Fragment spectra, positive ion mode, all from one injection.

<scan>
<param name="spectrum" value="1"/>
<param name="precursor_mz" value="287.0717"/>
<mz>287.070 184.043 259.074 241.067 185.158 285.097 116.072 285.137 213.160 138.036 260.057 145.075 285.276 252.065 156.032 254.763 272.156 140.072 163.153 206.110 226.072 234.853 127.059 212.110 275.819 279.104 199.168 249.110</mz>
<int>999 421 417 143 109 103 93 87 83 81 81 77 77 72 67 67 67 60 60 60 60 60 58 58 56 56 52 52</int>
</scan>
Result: Neutral losses: CH2O2 to 241.067. No confident formula. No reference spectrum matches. Eluted at 0.7 min.

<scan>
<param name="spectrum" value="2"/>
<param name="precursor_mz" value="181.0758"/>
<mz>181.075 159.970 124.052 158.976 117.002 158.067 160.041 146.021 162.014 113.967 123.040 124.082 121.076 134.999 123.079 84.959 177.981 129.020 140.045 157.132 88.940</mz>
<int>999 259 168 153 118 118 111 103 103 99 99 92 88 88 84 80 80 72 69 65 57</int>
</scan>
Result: No confident formula. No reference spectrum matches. Eluted at 0.9 min.

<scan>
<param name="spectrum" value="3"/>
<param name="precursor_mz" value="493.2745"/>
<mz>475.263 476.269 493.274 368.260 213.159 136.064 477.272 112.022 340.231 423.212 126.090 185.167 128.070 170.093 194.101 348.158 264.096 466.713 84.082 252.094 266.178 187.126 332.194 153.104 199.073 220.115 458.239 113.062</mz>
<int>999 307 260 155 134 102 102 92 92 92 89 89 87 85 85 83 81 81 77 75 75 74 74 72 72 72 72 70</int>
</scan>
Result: Neutral losses: H2O to 475.263. Small ions: 84.082 C5H10N+. Ranked ion formulas (unconfirmed): C26H41N2O5S+ (79% of fragment height). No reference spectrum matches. Eluted at 2.6 min.
